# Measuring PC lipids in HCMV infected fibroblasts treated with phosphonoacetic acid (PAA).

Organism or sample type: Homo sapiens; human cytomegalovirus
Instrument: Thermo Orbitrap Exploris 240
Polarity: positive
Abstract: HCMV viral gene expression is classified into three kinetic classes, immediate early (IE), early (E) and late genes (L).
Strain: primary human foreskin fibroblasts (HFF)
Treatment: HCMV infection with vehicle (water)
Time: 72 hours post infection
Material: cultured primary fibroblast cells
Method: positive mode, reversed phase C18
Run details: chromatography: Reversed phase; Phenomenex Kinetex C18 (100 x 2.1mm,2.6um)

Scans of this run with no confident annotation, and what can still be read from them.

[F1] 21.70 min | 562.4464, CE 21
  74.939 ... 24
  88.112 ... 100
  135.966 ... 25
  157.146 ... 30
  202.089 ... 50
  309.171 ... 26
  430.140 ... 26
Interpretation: Tentative composition C34H60NO5+. This ion alone may not settle the call. The spectrum may be mixed.

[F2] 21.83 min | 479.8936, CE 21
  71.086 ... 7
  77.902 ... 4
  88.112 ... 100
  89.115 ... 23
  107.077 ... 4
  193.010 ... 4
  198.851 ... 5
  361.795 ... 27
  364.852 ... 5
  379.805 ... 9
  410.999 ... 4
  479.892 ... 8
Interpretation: Not annotated. The spectrum may be mixed.

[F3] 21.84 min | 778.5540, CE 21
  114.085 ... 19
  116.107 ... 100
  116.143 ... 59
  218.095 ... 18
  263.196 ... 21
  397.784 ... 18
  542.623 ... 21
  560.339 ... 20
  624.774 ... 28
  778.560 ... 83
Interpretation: No annotation. The spectrum may be mixed.

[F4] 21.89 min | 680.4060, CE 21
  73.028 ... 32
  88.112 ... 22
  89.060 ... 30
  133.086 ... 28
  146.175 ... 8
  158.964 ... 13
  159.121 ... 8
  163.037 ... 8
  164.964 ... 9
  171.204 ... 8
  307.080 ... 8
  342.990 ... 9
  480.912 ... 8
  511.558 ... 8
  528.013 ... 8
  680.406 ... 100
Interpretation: Not annotated. The spectrum may be mixed.

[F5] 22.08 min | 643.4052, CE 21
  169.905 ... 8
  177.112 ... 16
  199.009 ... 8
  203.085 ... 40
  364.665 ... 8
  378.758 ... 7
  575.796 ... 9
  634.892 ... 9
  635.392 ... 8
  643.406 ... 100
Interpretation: Formula candidates: C34H59O11+ (44% of fragment height).

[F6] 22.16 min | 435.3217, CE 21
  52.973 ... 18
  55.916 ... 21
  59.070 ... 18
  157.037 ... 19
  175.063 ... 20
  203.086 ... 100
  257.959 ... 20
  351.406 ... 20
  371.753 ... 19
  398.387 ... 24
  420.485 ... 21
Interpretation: Formula candidates: C25H43N2O4+ (35% of fragment height).

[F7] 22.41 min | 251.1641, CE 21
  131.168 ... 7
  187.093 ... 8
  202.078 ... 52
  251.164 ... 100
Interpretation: Tentative composition C15H23O3+.

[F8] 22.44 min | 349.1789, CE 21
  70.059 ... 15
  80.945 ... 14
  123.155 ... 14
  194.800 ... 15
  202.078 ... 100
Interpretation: Formula candidates: C23H25O3+ (40% of fragment height).

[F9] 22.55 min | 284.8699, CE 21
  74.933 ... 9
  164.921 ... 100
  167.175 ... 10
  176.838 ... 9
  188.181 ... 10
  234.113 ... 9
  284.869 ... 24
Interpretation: Likely inorganic or metal-containing ion. (p = 0.65) The spectrum may be mixed.

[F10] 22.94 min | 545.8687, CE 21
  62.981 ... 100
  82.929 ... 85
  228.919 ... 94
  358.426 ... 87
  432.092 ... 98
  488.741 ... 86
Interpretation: Likely inorganic or metal-containing ion. (p = 0.65)

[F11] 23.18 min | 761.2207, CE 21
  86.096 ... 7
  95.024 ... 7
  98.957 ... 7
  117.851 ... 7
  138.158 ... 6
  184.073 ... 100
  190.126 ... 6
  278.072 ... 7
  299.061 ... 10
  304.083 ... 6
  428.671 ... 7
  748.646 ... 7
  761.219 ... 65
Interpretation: Unknown.

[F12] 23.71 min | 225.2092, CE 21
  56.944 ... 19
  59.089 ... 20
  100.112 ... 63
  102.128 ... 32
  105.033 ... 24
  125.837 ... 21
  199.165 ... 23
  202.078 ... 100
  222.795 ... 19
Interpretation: No confident match or formula. The spectrum may be mixed.

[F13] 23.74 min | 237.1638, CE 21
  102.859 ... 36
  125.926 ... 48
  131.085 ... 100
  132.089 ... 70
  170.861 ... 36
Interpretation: Tentative composition C18H21+. A better scan would help confirm this. Much of the strong signal is not assigned to this ion.

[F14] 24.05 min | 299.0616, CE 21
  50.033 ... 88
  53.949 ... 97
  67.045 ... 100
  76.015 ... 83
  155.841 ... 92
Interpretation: Tentative composition C20H12OP+. May be an in-source fragment. Much of the strong signal is not assigned to this ion. The spectrum may be mixed.

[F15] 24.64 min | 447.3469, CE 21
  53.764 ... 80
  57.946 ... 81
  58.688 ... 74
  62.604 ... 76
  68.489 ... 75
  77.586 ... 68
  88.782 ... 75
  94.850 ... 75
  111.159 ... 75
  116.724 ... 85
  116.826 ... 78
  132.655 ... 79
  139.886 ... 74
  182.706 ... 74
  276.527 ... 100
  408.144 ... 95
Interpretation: Tentative composition C28H47O4+. Much of the strong signal is not assigned to this ion.

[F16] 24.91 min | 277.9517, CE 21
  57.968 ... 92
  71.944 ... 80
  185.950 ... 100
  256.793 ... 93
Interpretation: Likely inorganic or metal-containing ion. (p = 0.65) The spectrum may be mixed.
